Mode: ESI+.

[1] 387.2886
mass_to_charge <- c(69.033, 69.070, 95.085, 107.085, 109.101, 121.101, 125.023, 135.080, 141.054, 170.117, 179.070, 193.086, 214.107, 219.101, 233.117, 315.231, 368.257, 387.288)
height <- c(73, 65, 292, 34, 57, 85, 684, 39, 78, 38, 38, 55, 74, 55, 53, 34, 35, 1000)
Tentative composition C25H39O3+. RT 8.5 min.
Ranked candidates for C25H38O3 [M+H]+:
- Luffariellolide, CC(=CCCC1=CC(=O)OC1O)CCC=C(C)CCC1=C(C)CCCC1(C)C, p=0.38
- something else, p=0.62
Peaks:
- 69.033 C4H5O+
- 69.070 C5H9+
- 95.085 C7H11+
- 107.085 C8H11+
- 109.101 C8H13+
- 121.101 C9H13+
- 125.023 C6H5O3+
- 135.080 C9H11O+
- 141.054 C7H9O3+
- 179.070 C10H11O3+
- 193.086 C11H13O3+
- 219.101 C13H15O3+
- 233.117 C14H17O3+
- 315.231 C21H31O2+
- 387.288 precursor

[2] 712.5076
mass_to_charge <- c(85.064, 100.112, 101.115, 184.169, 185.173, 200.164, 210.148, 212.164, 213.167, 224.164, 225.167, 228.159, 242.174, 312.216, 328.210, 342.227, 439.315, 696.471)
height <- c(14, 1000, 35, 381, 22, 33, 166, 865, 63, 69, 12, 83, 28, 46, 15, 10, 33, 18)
Fragments with one fitting formula: 100.112 C6H14N+. Tentative formulas, best first: C38H70N3O9+, score 0.10. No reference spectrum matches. RT 8.6 min.

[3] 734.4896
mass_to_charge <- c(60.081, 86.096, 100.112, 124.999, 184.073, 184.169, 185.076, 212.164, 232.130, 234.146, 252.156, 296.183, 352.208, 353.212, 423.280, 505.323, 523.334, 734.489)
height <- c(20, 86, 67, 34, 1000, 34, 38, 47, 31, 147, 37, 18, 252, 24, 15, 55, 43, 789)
Fragments with one fitting formula: 100.112 C6H14N+, 86.096 C5H12N+. No formula scored well. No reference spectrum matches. RT 8.6 min.

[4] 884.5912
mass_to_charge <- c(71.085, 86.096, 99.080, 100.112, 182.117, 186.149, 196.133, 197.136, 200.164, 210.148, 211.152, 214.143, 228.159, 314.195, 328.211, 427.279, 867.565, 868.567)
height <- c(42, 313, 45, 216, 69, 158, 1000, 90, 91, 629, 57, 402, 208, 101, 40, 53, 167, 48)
Mass differences fit NH3 to 867.565. Fragments with one fitting formula: 100.112 C6H14N+, 86.096 C5H12N+. No formula scored well. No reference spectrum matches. RT 8.6 min.

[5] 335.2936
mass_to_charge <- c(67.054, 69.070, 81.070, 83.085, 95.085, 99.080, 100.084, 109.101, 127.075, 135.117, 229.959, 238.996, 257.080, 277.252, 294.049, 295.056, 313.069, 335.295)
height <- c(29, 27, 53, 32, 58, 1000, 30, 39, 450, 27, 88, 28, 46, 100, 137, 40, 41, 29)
Ion C22H39O2+, likely [M+H]+ of C22H38O2; structure open. RT 8.7 min.
Peaks:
- 81.070 C6H9+
- 95.085 C7H11+
- 99.080 C6H11O+
- 127.075 C7H11O2+
- 277.252 C19H33O+
- 335.295 precursor

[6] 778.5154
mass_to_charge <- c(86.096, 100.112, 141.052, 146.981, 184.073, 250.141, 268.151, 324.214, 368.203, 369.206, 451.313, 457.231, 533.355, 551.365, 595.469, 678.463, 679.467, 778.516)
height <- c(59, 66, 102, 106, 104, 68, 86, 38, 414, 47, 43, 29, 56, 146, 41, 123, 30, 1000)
Fragments with one fitting formula: 100.112 C6H14N+, 86.096 C5H12N+. No formula scored well. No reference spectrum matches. RT 8.8 min.

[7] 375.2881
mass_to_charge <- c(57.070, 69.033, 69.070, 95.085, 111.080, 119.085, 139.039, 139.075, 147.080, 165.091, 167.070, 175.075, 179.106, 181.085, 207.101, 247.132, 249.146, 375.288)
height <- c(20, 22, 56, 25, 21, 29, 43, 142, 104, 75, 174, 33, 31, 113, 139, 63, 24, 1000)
Tentative composition C24H39O3+. RT 8.9 min.
Ranked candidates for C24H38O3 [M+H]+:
- CCCCCCC=CCCCCCCCCCC1=CC(=O)C=C(OC)C1=O, p=0.14
- something else, p=0.86
Peaks:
- 57.070 C4H9+
- 69.033 C4H5O+
- 69.070 C5H9+
- 95.085 C7H11+
- 111.080 C7H11O+
- 119.085 C9H11+
- 139.039 C7H7O3+
- 139.075 C8H11O2+
- 147.080 C10H11O+
- 165.091 C10H13O2+
- 167.070 C9H11O3+
- 175.075 C11H11O2+
- 179.106 C11H15O2+
- 181.085 C10H13O3+
- 207.101 C12H15O3+
- 247.132 C15H19O3+
- 375.288 precursor

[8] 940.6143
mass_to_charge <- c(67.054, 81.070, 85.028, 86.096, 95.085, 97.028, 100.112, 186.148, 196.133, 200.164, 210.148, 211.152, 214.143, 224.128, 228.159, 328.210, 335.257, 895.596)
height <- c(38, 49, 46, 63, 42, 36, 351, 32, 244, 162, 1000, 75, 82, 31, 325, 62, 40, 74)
Fragments with one fitting formula: 100.112 C6H14N+, 86.096 C5H12N+. No formula scored well. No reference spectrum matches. RT 9.0 min.

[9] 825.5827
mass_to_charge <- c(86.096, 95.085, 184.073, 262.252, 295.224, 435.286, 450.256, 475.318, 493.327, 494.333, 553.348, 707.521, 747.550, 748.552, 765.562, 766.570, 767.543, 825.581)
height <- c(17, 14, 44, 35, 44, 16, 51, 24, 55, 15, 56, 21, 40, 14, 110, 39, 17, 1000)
Mass differences fit C2H4O2 to 765.562. Fragments with one fitting formula: 95.085 C7H11+, 86.096 C5H12N+. No formula scored well. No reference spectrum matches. RT 9.1 min.

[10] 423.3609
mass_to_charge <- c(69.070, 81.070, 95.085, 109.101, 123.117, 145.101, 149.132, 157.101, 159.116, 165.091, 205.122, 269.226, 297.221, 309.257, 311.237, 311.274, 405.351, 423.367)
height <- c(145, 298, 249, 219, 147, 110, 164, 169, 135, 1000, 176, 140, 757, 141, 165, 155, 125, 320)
Tentative composition C30H47O+. RT 9.1 min.
Peaks:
- 69.070 C5H9+
- 81.070 C6H9+
- 95.085 C7H11+
- 109.101 C8H13+
- 123.117 C9H15+
- 145.101 C11H13+
- 149.132 C11H17+
- 157.101 C12H13+
- 159.116 C12H15+
- 269.226 C20H29+
- 297.221 C21H29O+
- 309.257 C23H33+
- 311.237 C22H31O+
- 405.351 C30H45+

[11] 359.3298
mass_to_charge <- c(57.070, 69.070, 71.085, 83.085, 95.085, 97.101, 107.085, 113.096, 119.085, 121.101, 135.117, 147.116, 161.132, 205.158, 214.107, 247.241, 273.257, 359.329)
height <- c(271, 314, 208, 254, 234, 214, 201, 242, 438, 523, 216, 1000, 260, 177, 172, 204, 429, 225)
Tentative composition C25H43O+. RT 9.1 min.
Peaks:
- 57.070 C4H9+
- 69.070 C5H9+
- 71.085 C5H11+
- 83.085 C6H11+
- 95.085 C7H11+
- 97.101 C7H13+
- 107.085 C8H11+
- 113.096 C7H13O+
- 119.085 C9H11+
- 121.101 C9H13+
- 135.117 C10H15+
- 147.116 C11H15+
- 161.132 C12H17+
- 205.158 C14H21O+
- 247.241 C18H31+
- 273.257 C20H33+
- 359.329 precursor

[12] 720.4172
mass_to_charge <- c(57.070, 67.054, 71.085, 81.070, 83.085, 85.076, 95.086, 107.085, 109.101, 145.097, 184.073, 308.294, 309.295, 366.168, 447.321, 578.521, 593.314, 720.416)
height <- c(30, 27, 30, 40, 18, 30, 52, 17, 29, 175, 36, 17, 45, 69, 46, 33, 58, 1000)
[M+K]+ of C36H63N3O9; a weak lead is Enniatin A, CCC(C)C1C(=O)OC(C(C)C)C(=O)N(C)C(C(C)CC)C(=O)OC(C(C)C)C(=O)N(C)C(C(C)CC)C(=O)OC(C(C)C)C(=O)N1C or something close to it. Another ion of the same compound would help confirm this. RT 10.1 min.
Peaks:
- 57.070 C4H9+
- 67.054 C5H7+
- 71.085 C5H11+
- 81.070 C6H9+
- 83.085 C6H11+
- 85.076 C4H9N2+
- 95.086 C7H11+
- 107.085 C8H11+
- 109.101 C8H13+
- 145.097 C6H13N2O2+
- 184.073 C7H15KNO2+
- 308.294 C20H38NO+
- 720.416 precursor

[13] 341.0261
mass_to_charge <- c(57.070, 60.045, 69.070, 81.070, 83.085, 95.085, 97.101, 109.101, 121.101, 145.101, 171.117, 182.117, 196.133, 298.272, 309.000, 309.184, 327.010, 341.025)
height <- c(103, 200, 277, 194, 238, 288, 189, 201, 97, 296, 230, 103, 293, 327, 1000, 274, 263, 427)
Ion C15H10NaO8+, likely [M+Na]+ of C15H10O8; structure open. RT 10.3 min.

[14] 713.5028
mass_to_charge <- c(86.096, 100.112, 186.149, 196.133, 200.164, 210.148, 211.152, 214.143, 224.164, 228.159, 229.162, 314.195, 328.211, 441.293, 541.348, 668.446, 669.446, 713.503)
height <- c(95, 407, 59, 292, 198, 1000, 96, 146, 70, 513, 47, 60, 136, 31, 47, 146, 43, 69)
Mass differences fit C2H7N to 668.446. Tentative formulas, best first: C37H69N4O9+, score 0.50. Under C37H69N4O9+: fragment formulas: 668.446 C35H62N3O9+, 541.348 C28H49N2O8+, 328.211 C17H30NO5+, 314.195 C16H28NO5+, 228.159 C12H22NO3+, 224.164 C13H22NO2+, 214.143 C11H20NO3+, 210.148 C12H20NO2+, 200.164 C11H22NO2+, 196.133 C11H18NO2+, 186.149 C10H20NO2+, 100.112 C6H14N+, 86.096 C5H12N+. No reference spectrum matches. RT 10.5 min.

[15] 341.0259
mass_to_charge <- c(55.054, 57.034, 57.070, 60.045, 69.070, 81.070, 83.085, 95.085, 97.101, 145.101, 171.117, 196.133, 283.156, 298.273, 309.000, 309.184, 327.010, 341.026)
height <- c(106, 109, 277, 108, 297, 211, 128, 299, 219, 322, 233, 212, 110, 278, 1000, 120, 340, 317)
Ion C15H10NaO8+, likely [M+Na]+ of C15H10O8; structure open. RT 10.7 min.

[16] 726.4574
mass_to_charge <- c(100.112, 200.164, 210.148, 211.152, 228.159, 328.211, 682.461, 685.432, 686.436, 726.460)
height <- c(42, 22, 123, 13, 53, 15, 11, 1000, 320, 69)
Tentative formulas, best first: C42H64NO9+, score 0.23. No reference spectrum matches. RT 11.3 min.

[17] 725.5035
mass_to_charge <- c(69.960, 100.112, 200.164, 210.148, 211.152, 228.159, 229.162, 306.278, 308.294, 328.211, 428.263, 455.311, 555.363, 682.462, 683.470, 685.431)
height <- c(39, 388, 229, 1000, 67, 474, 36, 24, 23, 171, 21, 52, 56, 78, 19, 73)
Fragments with one fitting formula: 100.112 C6H14N+. Tentative formulas, best first: C38H69N4O9+, score 0.26. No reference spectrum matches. RT 11.8 min.

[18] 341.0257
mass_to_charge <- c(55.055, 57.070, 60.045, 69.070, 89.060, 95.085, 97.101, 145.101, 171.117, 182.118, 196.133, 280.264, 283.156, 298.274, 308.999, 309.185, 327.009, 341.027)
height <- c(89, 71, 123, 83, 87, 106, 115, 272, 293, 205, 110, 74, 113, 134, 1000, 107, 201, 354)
Ion C15H10NaO8+, likely [M+Na]+ of C15H10O8; structure open. RT 11.9 min.

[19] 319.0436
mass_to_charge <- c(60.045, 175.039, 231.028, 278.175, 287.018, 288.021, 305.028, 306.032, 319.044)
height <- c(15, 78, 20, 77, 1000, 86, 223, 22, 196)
[M+H]+ of C15H10O8; a weak lead is Lateropyrone, COC(=O)c1oc(=O)c2c(O)c3c(=O)cc(C)oc3cc2c1O or something close to it. RT 12.0 min.
Ranked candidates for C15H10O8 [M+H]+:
- Lateropyrone, COC(=O)c1oc(=O)c2c(O)c3c(=O)cc(C)oc3cc2c1O, p=0.26
- COC(=O)c1c(C)c2c(=O)cc(O)c3c(O)oc(O)c(c1=O)c32, p=0.15
- something else, p=0.59
Peaks:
- 175.039 C10H7O3+
- 305.028 C14H9O8+
- 319.044 precursor

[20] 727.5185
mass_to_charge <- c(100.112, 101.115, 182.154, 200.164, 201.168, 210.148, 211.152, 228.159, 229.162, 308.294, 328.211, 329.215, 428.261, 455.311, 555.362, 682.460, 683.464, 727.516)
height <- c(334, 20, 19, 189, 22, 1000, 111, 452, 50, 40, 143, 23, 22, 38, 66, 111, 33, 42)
Tentative composition C38H71N4O9+. RT 12.0 min.
Peaks:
- 100.112 C6H14N+
- 200.164 C11H22NO2+
- 210.148 C12H20NO2+
- 228.159 C12H22NO3+
- 308.294 C20H38NO+
- 328.211 C17H30NO5+
- 555.362 C29H51N2O8+
- 682.460 C36H64N3O9+
- 727.516 precursor

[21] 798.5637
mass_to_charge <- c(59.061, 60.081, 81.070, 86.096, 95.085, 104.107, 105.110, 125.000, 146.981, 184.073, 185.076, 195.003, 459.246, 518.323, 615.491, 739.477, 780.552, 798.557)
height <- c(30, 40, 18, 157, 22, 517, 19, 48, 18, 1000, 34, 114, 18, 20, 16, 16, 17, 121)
Fragments with one fitting formula: 104.107 C5H14NO+, 86.096 C5H12N+. Possible markers: 104.107 (choline). No formula scored well. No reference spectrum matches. RT 12.1 min.

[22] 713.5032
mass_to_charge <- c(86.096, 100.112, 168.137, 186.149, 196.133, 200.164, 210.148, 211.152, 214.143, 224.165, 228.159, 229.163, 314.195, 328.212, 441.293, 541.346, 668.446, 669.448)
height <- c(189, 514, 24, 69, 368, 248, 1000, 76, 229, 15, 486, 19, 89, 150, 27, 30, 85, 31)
Fragments with one fitting formula: 100.112 C6H14N+, 86.096 C5H12N+. Possible markers: 86.096 (leucine or isoleucine immonium). Tentative formulas, best first: C37H69N4O9+, score 0.27. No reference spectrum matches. RT 12.4 min.

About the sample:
Organism or sample type: Alternaria
Instrument: Q Exactive
This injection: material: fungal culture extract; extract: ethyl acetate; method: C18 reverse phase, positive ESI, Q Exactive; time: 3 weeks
Title: Chemical and Genetic Fungal Diversity
